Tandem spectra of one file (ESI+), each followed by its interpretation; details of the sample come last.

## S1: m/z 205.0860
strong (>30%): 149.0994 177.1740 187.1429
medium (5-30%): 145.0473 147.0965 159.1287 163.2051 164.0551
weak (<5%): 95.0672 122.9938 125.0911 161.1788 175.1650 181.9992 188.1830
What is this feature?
Ion formula C12H13O3+; adduct and structure open. This scan alone may not settle the call. Some main peaks are unassigned, so the spectrum may be mixed. Eluted at 14.7 min.

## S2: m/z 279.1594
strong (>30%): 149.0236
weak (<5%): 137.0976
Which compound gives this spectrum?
C16H23O4+; most likely C16H22O4 as [M+H]+. No structure assigned. Confidence 0.79. Eluted at 14.7 min.
Assigned peaks: 149.0236: C8H5O3+
Structure candidates for C16H22O4 [M+H]+, most likely first: Dibutyl phthalate, CCCCOC(=O)c1ccccc1C(=O)OCCCC: 0.30; Diisobutyl phthalate, CC(C)COC(=O)c1ccccc1C(=O)OCC(C)C: 0.06; Octyl hydrogen phthalate, CCCCCCCCOC(=O)c1ccccc1C(=O)O: 0.05; other: 0.59

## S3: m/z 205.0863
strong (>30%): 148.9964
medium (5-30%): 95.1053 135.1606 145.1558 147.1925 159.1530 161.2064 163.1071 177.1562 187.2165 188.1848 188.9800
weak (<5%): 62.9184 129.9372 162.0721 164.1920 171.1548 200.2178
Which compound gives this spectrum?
Best ion formula, uncertain: C12H13O3+. This scan alone may not settle the call. Some main peaks are unassigned, so the spectrum may be mixed. Eluted at 14.8 min.

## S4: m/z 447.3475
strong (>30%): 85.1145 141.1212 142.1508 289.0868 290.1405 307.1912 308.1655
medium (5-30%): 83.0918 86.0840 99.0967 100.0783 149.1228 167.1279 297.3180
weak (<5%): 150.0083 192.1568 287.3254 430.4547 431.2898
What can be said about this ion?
Best ion formula, uncertain: C28H47O4+. Some main peaks are unassigned, so the spectrum may be mixed. Eluted at 14.9 min.

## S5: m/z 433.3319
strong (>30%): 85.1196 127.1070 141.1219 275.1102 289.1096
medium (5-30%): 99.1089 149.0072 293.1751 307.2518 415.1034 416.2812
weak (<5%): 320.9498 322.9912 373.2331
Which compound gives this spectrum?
Ion formula C27H45O4+; adduct and structure open. This scan alone may not settle the call. Some main peaks are unassigned, so the spectrum may be mixed. Eluted at 14.7 min.

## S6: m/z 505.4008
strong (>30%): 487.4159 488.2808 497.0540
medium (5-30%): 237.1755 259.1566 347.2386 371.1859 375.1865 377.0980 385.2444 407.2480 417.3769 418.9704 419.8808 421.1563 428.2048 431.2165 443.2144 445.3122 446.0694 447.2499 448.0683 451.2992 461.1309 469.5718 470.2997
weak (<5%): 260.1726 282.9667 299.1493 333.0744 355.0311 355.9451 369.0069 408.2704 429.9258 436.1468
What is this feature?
Best ion formula, uncertain: C30H53N2O4+. This scan alone may not settle the call. Some main peaks are unassigned, so the spectrum may be mixed. Eluted at 14.8 min.

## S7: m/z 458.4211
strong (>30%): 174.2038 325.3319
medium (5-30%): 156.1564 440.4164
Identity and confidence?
Ion formula C27H56NO4+; adduct and structure open. This scan alone may not settle the call. Eluted at 14.8 min.

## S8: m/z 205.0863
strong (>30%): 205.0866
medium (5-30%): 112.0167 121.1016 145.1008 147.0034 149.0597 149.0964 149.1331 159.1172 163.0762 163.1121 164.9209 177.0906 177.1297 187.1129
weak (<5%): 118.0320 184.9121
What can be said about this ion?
Best ion formula, uncertain: C12H13O3+. This scan alone may not settle the call. Eluted at 14.8 min.

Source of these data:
Acquired on: LTQ Velos ETD
Run type: pooled QC
Method: LC-MS/MS lipidomics, positive mode
Study: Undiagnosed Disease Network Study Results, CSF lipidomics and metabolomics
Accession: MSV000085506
